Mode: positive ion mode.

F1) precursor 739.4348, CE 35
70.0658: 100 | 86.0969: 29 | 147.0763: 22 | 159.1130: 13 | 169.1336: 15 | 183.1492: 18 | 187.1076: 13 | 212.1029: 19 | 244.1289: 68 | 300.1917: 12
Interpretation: Ion C34H59N8O10+, likely [M+H]+ of C34H58N8O10; structure open.
Annotated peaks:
300.1917 = C14H26N3O4+
244.1289 = C10H18N3O4+
212.1029 = C9H14N3O3+
187.1076 = C8H15N2O3+
183.1492 = C10H19N2O+
169.1336 = C9H17N2O+
159.1130 = C7H15N2O2+
147.0763 = C5H11N2O3+
86.0969 = C5H12N+
70.0658 = C4H8N+

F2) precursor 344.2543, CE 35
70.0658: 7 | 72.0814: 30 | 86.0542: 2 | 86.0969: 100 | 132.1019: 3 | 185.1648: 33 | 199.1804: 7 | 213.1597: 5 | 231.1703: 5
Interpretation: Tentatively Val-Leu-Ile, CCC(C)C(NC(=O)C(CC(C)C)NC(=O)C(N)C(C)C)C(=O)O or a related isomer (C17H33N3O4, [M+H]+). Class: Polypeptides.
Annotated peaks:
231.1703 = C11H23N2O3+
213.1597 = C11H21N2O2+
199.1804 = C11H23N2O+
185.1648 = C10H21N2O+
86.0969 = C5H12N+
72.0814 = C4H10N+
70.0658 = C4H8N+
Candidates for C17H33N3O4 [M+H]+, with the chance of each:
Val-Ile-Ile, CCC(C)C(NC(=O)C(NC(=O)C(N)C(C)C)C(C)CC)C(=O)O: 0.06
Val-Ile-Leu, CCC(C)C(NC(=O)C(N)C(C)C)C(=O)NC(CC(C)C)C(=O)O: 0.04
Val-Leu-Ile, CCC(C)C(NC(=O)C(CC(C)C)NC(=O)C(N)C(C)C)C(=O)O: 0.03
not listed: 0.87

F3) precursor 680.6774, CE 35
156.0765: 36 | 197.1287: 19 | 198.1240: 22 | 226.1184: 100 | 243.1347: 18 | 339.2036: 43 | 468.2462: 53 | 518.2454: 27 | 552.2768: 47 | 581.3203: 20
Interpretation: No formula scored well. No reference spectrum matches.

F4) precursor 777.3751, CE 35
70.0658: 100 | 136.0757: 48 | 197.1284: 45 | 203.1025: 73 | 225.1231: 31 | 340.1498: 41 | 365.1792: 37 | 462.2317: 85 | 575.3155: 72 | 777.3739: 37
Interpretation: Ion C33H54N8NaO12+, likely [M+Na]+ of C33H54N8O12; structure open. Another ion of the same compound would help confirm this.
Annotated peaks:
777.3739 = precursor
225.1231 = C11H17N2O3+
197.1284 = C10H17N2O2+
136.0757 = C8H10NO+
70.0658 = C4H8N+

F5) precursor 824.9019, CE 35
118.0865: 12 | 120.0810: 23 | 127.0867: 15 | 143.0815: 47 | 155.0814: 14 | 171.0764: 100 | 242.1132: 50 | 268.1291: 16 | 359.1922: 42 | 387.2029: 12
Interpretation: Fragments with one fitting formula: 171.0764 C7H11N2O3+, 155.0814 C7H11N2O2+, 143.0815 C6H11N2O2+, 127.0867 C6H11N2O+, 120.0810 C8H10N+, 118.0865 C5H12NO2+. Possible markers: 120.0810 (phenylalanine immonium). No formula scored well. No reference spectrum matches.

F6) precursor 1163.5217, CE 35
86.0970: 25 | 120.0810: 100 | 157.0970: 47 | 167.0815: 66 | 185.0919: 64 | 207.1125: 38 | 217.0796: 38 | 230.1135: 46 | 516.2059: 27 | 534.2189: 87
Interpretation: Fragments with one fitting formula: 167.0815 C8H11N2O2+, 157.0970 C7H13N2O2+, 120.0810 C8H10N+, 86.0970 C5H12N+. Possible markers: 120.0810 (phenylalanine immonium), 86.0970 (leucine or isoleucine immonium). No formula scored well. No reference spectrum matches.

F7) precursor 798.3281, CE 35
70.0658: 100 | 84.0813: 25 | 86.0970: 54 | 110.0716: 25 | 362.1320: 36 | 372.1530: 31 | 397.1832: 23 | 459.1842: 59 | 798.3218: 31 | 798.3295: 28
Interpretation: Ion C35H49N7NaO13+, likely [M+Na]+ of C35H49N7O13; structure open. Class: Polypeptides. Another ion of the same compound would help confirm this.
Annotated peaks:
798.3295 = precursor
798.3218 = precursor
110.0716 = C5H8N3+
86.0970 = C5H12N+
84.0813 = C5H10N+
70.0658 = C4H8N+

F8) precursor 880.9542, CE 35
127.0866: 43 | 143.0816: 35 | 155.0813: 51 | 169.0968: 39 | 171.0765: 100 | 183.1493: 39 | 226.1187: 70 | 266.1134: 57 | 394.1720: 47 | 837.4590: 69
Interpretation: Fragments with one fitting formula: 171.0765 C7H11N2O3+, 155.0813 C7H11N2O2+, 143.0816 C6H11N2O2+, 127.0866 C6H11N2O+. No formula scored well. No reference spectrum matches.

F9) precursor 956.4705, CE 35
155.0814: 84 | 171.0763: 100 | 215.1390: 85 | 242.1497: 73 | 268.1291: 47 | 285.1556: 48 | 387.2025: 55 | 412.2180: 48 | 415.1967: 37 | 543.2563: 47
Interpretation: Fragments with one fitting formula: 171.0763 C7H11N2O3+, 155.0814 C7H11N2O2+. No formula scored well. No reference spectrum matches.

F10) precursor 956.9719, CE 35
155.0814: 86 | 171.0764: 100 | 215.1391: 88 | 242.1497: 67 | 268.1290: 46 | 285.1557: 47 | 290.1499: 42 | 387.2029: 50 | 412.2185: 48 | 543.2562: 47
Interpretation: Fragments with one fitting formula: 171.0764 C7H11N2O3+, 155.0814 C7H11N2O2+. No formula scored well. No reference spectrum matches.

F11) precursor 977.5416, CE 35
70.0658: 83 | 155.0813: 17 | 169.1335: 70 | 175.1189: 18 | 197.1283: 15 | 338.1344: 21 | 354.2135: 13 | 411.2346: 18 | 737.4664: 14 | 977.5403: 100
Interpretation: Tentative composition C44H73N12O13+.
Annotated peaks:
977.5403 = precursor
338.1344 = C15H20N3O6+
197.1283 = C10H17N2O2+
175.1189 = C6H15N4O2+
169.1335 = C9H17N2O+
155.0813 = C7H11N2O2+
70.0658 = C4H8N+

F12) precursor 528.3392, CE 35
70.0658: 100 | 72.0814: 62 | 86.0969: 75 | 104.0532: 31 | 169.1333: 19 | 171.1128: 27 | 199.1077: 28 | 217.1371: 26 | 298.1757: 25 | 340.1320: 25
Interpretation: Fragments with one fitting formula: 171.1128 C8H15N2O2+, 169.1333 C9H17N2O+, 86.0969 C5H12N+. Possible markers: 86.0969 (leucine or isoleucine immonium). No formula scored well. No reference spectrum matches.

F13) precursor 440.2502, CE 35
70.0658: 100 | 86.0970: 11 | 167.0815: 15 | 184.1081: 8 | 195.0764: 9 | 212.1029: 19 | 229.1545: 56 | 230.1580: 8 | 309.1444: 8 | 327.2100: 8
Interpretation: Fragments with one fitting formula: 167.0815 C8H11N2O2+, 86.0970 C5H12N+. No formula scored well. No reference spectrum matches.

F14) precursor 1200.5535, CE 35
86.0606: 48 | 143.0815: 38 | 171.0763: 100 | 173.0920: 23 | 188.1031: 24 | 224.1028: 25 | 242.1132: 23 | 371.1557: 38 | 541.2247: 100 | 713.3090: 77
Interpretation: Fragments with one fitting formula: 173.0920 C7H13N2O3+, 171.0763 C7H11N2O3+, 143.0815 C6H11N2O2+, 86.0606 C4H8NO+. No formula scored well. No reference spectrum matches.

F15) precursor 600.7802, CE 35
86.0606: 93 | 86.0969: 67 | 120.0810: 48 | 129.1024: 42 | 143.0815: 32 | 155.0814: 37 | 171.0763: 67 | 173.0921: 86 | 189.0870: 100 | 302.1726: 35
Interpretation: Fragments with one fitting formula: 173.0921 C7H13N2O3+, 171.0763 C7H11N2O3+, 155.0814 C7H11N2O2+, 143.0815 C6H11N2O2+, 129.1024 C6H13N2O+, 120.0810 C8H10N+, 86.0969 C5H12N+, 86.0606 C4H8NO+. Possible markers: 120.0810 (phenylalanine immonium), 86.0969 (leucine or isoleucine immonium). No formula scored well. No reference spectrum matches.

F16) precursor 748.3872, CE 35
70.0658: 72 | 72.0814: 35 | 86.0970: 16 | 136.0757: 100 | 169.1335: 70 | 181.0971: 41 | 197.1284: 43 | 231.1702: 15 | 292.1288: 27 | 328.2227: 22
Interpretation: Tentatively CC(C)CC(NC(=O)C(NC(=O)C1CCCN1C(=O)C(CCC(=O)O)NC(=O)C(CCC(N)=O)NC(=O)C(N)Cc1ccc(O)cc1)C(C)C)C(=O)O or a related isomer (C35H53N7O11, [M+H]+). Class: Carboxylic acids and derivatives.
Annotated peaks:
328.2227 = C16H30N3O4+
292.1288 = C14H18N3O4+
231.1702 = C11H23N2O3+
197.1284 = C10H17N2O2+
181.0971 = C9H13N2O2+
169.1335 = C9H17N2O+
136.0757 = C8H10NO+
86.0970 = C5H12N+
72.0814 = C4H10N+
70.0658 = C4H8N+
Candidates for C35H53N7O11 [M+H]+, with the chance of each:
CC(C)CC(NC(=O)C(NC(=O)C1CCCN1C(=O)C(CCC(=O)O)NC(=O)C(CCC(N)=O)NC(=O)C(N)Cc1ccc(O)cc1)C(C)C)C(=O)O: 0.53
not listed: 0.47

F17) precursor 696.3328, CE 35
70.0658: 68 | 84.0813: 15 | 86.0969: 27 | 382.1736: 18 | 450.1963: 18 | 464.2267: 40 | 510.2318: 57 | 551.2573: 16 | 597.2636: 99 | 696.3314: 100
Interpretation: Tentatively CC(C)C(NC(=O)C(CO)NC(=O)C(CCC(N)=O)NC(=O)C1CCCN1C(=O)C1CCCN1C(=O)C(N)Cc1ccccc1)C(=O)O or a related isomer (C32H47N7O9, [M+Na]+). Class: Polypeptides. Another ion of the same compound would help confirm this.
Annotated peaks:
696.3314 = precursor
597.2636 = C27H38N6NaO8+ (loss of C5H9NO)
551.2573 = C23H38N5NaO9+•
450.1963 = C18H29N5NaO7+
86.0969 = C5H12N+
84.0813 = C5H10N+
70.0658 = C4H8N+

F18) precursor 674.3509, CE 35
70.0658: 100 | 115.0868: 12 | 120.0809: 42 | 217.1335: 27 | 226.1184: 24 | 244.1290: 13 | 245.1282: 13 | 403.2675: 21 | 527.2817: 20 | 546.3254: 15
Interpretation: Tentatively CC(C)C(NC(=O)C(CO)NC(=O)C(CCC(N)=O)NC(=O)C1CCCN1C(=O)C1CCCN1C(=O)C(N)Cc1ccccc1)C(=O)O or a related isomer (C32H47N7O9, [M+H]+). Class: Polypeptides.
Annotated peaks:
527.2817 = C23H39N6O8+
403.2675 = C17H35N6O5+
245.1282 = C14H17N2O2+
244.1290 = C10H18N3O4+
226.1184 = C10H16N3O3+
217.1335 = C13H17N2O+
120.0809 = C8H10N+
115.0868 = C5H11N2O+
70.0658 = C4H8N+
Candidates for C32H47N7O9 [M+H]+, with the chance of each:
CC(C)C(NC(=O)C(CO)NC(=O)C(CCC(N)=O)NC(=O)C1CCCN1C(=O)C1CCCN1C(=O)C(N)Cc1ccccc1)C(=O)O: 0.66
not listed: 0.34

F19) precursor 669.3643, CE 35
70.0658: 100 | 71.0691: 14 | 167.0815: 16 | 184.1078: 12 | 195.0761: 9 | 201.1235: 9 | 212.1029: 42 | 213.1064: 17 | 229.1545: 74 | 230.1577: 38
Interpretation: Ion C30H50N7O10+, likely [M+H]+ of C30H49N7O10; structure open. What was isolated is the M+1 isotope of that ion.

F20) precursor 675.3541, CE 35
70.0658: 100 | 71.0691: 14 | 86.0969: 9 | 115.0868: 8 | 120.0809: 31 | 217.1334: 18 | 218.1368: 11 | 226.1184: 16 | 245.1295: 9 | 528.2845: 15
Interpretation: Tentatively CC(C)C(NC(=O)C(CO)NC(=O)C(CCC(N)=O)NC(=O)C1CCCN1C(=O)C1CCCN1C(=O)C(N)Cc1ccccc1)C(=O)O or a related isomer (C32H47N7O9, [M+H]+). Class: Polypeptides. What was isolated is the M+1 isotope of that ion.

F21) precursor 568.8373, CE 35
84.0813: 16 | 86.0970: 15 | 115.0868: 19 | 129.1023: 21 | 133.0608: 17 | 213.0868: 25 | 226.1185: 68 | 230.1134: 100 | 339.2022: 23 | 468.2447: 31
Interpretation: Fragments with one fitting formula: 129.1023 C6H13N2O+, 115.0868 C5H11N2O+, 86.0970 C5H12N+, 84.0813 C5H10N+. Possible markers: 86.0970 (leucine or isoleucine immonium), 84.0813 (lysine or pipecolate immonium). No formula scored well. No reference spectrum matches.

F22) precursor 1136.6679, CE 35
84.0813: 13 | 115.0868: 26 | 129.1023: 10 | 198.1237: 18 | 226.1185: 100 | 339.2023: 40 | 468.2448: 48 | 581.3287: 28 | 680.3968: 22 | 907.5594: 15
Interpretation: Fragments with one fitting formula: 129.1023 C6H13N2O+, 115.0868 C5H11N2O+, 84.0813 C5H10N+. No formula scored well. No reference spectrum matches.

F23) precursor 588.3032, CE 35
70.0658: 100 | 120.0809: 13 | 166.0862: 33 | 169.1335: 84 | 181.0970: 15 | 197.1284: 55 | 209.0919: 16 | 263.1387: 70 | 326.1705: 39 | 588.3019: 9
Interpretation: Tentatively CC(C)C(NC(=O)C1CCCN1)C(=O)NC(CCC(=O)O)C(=O)N1CCCC1C(=O)NC(Cc1ccccc1)C(=O)O or a related isomer (C29H41N5O8, [M+H]+).
Annotated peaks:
588.3019 = precursor
326.1705 = C15H24N3O5+
263.1387 = C14H19N2O3+
209.0919 = C10H13N2O3+
197.1284 = C10H17N2O2+
181.0970 = C9H13N2O2+
169.1335 = C9H17N2O+
166.0862 = C9H12NO2+
120.0809 = C8H10N+
70.0658 = C4H8N+
Candidates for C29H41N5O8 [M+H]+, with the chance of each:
CC(C)C(NC(=O)C1CCCN1)C(=O)NC(CCC(=O)O)C(=O)N1CCCC1C(=O)NC(Cc1ccccc1)C(=O)O: 0.39
CC(C)C(N)C(=O)N1CCCC1C(=O)NC(CCC(=O)O)C(=O)N1CCCC1C(=O)NC(Cc1ccccc1)C(=O)O (in silico): 0.06
not listed: 0.55

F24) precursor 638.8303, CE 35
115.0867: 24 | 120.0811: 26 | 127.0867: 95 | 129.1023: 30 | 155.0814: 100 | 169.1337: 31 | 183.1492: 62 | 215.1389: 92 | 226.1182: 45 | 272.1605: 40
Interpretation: Fragments with one fitting formula: 169.1337 C9H17N2O+, 155.0814 C7H11N2O2+, 129.1023 C6H13N2O+, 127.0867 C6H11N2O+, 120.0811 C8H10N+, 115.0867 C5H11N2O+. Possible markers: 120.0811 (phenylalanine immonium). No formula scored well. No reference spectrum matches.

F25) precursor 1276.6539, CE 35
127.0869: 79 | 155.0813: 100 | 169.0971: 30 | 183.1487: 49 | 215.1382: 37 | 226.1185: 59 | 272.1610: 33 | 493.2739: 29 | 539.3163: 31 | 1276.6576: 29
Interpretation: Fragments with one fitting formula: 169.0971 C8H13N2O2+, 155.0813 C7H11N2O2+, 127.0869 C6H11N2O+. No formula scored well. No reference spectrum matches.

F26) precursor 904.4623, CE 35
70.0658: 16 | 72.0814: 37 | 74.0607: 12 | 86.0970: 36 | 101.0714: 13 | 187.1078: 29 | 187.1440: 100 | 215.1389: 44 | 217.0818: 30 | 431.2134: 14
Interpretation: Fragments with one fitting formula: 101.0714 C4H9N2O+, 86.0970 C5H12N+. Possible markers: 86.0970 (leucine or isoleucine immonium). No formula scored well. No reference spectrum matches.

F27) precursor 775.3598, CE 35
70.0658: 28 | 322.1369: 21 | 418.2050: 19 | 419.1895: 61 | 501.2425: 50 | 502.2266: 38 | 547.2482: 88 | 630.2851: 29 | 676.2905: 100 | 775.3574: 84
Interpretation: Ion C33H52N8NaO12+, likely [M+Na]+ of C33H52N8O12; structure open. Another ion of the same compound would help confirm this.
Annotated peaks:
775.3574 = precursor
676.2905 = C28H43N7NaO11+ (loss of C5H9NO)
630.2851 = C27H41N7NaO9+
70.0658 = C4H8N+

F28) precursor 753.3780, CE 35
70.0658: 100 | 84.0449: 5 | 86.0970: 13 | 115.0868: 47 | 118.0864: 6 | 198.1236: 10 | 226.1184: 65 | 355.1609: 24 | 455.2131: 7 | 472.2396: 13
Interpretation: Ion C33H53N8O12+, likely [M+H]+ of C33H52N8O12; structure open. Class: Polypeptides.
Annotated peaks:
226.1184 = C10H16N3O3+
198.1236 = C9H16N3O2+
118.0864 = C5H12NO2+
115.0868 = C5H11N2O+
86.0970 = C5H12N+
84.0449 = C4H6NO+
70.0658 = C4H8N+
Candidates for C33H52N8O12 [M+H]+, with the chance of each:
CC(C)CC(NC(=O)CNC(=O)C1CCC(=O)N1)C(=O)N1CCCC1C(=O)NC(CCC(N)=O)C(=O)NC(CCC(=O)O)C(=O)NC(C(=O)O)C(C)C (in silico): 0.06
CCC(C)C(NC(=O)CNC(=O)C1CCC(=O)N1)C(=O)N1CCCC1C(=O)NC(CCC(N)=O)C(=O)NC(CCC(=O)O)C(=O)NC(C(=O)O)C(C)C (in silico): 0.04
not listed: 0.90

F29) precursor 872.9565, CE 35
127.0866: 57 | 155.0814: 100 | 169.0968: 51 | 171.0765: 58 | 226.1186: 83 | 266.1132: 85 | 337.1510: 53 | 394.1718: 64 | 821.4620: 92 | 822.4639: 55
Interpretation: Fragments with one fitting formula: 171.0765 C7H11N2O3+, 155.0814 C7H11N2O2+, 127.0866 C6H11N2O+. No formula scored well. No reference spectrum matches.

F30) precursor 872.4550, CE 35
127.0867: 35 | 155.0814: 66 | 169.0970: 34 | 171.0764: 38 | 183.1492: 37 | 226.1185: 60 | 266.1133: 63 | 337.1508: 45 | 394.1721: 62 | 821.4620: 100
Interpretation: Fragments with one fitting formula: 171.0764 C7H11N2O3+, 169.0970 C8H13N2O2+, 155.0814 C7H11N2O2+, 127.0867 C6H11N2O+. No formula scored well. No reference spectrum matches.

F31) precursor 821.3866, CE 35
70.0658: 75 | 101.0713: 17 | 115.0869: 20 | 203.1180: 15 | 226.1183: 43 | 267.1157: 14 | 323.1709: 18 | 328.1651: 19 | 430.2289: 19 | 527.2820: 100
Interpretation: Tentative composition C37H57N8O11S+.
Annotated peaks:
226.1183 = C10H16N3O3+
203.1180 = C12H15N2O+
115.0869 = C5H11N2O+
101.0713 = C4H9N2O+
70.0658 = C4H8N+

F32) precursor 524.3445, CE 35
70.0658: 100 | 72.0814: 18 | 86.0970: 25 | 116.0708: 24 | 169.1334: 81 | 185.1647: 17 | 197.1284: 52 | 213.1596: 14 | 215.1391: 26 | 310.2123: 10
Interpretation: Tentatively CC(C)CC(NC(=O)C(N)C(C)C)C(=O)N1CCCC1C(=O)NC(C(=O)N1CCCC1C(=O)O)C(C)C or a related isomer (C26H45N5O6, [M+H]+). Class: Polypeptides.
Annotated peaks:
310.2123 = C16H28N3O3+
215.1391 = C10H19N2O3+
213.1596 = C11H21N2O2+
197.1284 = C10H17N2O2+
185.1647 = C10H21N2O+
169.1334 = C9H17N2O+
116.0708 = C5H10NO2+
86.0970 = C5H12N+
72.0814 = C4H10N+
70.0658 = C4H8N+
Candidates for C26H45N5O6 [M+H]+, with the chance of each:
CC(C)CC(NC(=O)C(N)C(C)C)C(=O)N1CCCC1C(=O)NC(C(=O)N1CCCC1C(=O)O)C(C)C: 0.59
CCC(C)C(NC(=O)C(N)C(C)C)C(=O)N1CCCC1C(=O)NC(C(=O)N1CCCC1C(=O)O)C(C)C (in silico): 0.03
not listed: 0.38

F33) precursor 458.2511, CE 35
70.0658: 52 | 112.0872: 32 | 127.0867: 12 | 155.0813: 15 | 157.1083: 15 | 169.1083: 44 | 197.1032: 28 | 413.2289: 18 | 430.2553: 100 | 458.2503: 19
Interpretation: Tentative composition C22H32N7O4+. Class: Carboxylic acids and derivatives.
Annotated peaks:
458.2503 = precursor
413.2289 = C21H29N6O3+ (loss of CH3NO)
197.1032 = C8H13N4O2+
169.1083 = C7H13N4O+
157.1083 = C6H13N4O+
155.0813 = C7H11N2O2+
127.0867 = C6H11N2O+
112.0872 = C5H10N3+
70.0658 = C4H8N+
Candidates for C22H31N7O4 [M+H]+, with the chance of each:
N=C(N)NCCCC1NC(=O)CNC(=O)C2CCCN2C(=O)C(Cc2ccccc2)NC1=O (in silico): 0.08
N=C(N)NCCCC1NC(=O)C(Cc2ccccc2)NC(=O)C2CCCN2C(=O)CNC1=O (in silico): 0.04
not listed: 0.88

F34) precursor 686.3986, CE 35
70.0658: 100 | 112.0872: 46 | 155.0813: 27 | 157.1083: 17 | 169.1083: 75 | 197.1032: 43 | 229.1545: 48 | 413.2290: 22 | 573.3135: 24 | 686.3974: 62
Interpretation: Tentatively CCC(C)C(NC(=O)C1CCCN1C(=O)C(Cc1ccccc1)NC(=O)C1CCCN1C(=O)CNC(=O)C(N)CCCNC(=N)N)C(=O)O or a related isomer (C33H51N9O7, [M+H]+). Class: Polypeptides.
Annotated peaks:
686.3974 = precursor
573.3135 = C27H41N8O6+
229.1545 = C11H21N2O3+
169.1083 = C7H13N4O+
157.1083 = C6H13N4O+
155.0813 = C7H11N2O2+
112.0872 = C5H10N3+
70.0658 = C4H8N+
Candidates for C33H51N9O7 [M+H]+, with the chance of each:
CCC(C)C(NC(=O)C1CCCN1C(=O)C(Cc1ccccc1)NC(=O)C1CCCN1C(=O)CNC(=O)C(N)CCCNC(=N)N)C(=O)O: 0.69
not listed: 0.31
